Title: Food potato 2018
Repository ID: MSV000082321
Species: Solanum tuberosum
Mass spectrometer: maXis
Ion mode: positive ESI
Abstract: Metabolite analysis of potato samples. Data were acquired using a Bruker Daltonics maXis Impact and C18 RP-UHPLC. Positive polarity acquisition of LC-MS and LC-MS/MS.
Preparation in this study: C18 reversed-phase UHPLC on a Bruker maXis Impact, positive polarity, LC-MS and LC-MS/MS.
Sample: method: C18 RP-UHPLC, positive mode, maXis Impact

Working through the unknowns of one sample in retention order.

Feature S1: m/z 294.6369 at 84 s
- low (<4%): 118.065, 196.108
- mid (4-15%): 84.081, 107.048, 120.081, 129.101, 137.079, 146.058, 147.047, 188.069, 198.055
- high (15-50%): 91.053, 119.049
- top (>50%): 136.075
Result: Low-mass fragments fit 84.081 C5H10N+.

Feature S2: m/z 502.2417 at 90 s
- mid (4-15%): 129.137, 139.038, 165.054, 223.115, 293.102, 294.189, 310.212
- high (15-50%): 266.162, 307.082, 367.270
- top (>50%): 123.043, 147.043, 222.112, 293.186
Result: Low-mass fragments fit 129.137 C7H17N2+.

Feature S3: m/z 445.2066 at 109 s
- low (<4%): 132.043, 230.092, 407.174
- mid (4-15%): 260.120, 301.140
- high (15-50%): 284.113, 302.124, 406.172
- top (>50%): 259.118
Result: [M+H]+ of C21H32O10; a weak lead is dihydrophaseic acid 4-O-glucoside, CC(C=CC1(O)C2(C)COC1(C)CC(OC1OC(CO)C(O)C(O)C1O)C2)=CC(=O)O or something close to it. This scan alone may not settle the call.
Structure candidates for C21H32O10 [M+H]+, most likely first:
  dihydrophaseic acid 4-O-glucoside, CC(C=CC1(O)C2(C)COC1(C)CC(OC1OC(CO)C(O)C(O)C1O)C2)=CC(=O)O, p=22%
  something else, p=78%
Fragment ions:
  301.140 = C18H21O4+
  259.118 = C12H19O6+

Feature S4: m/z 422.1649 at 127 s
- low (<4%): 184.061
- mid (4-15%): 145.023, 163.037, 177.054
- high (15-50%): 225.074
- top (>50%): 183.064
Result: Likely formula C17H24O11 ([M+NH4]+, ion C17H28NO11+). This scan alone may not settle the call.
Fragment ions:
  225.074 = C11H13O5+
  183.064 = C9H11O4+
  177.054 = C10H9O3+
  163.037 = C9H7O3+

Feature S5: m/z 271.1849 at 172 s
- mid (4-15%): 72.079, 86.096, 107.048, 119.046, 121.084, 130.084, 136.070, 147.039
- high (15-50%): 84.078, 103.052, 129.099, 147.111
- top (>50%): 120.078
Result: Low-mass fragments fit 86.096 C5H12N+, 72.079 C4H10N+.

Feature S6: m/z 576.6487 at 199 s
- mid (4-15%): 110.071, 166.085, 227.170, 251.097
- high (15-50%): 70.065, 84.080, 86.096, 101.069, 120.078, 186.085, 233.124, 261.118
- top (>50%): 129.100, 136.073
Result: Low-mass fragments fit 101.069 C4H9N2O+, 86.096 C5H12N+, 84.080 C5H10N+, 70.065 C4H8N+. Often a marker: 86.096 (leucine or isoleucine immonium), 84.080 (lysine or pipecolate immonium), 70.065 (proline immonium); isomers are possible.

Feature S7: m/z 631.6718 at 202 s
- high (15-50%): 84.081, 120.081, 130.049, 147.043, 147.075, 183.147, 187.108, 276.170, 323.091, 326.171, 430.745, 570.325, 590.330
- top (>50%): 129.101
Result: Low-mass fragments fit 84.081 C5H10N+. Often a marker: 84.081 (lysine or pipecolate immonium); isomers are possible.

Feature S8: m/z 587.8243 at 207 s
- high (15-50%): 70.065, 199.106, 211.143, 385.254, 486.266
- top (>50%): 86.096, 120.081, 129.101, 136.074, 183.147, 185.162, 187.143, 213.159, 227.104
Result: Low-mass fragments fit 86.096 C5H12N+, 70.065 C4H8N+. Often a marker: 86.096 (leucine or isoleucine immonium), 70.065 (proline immonium); isomers are possible.
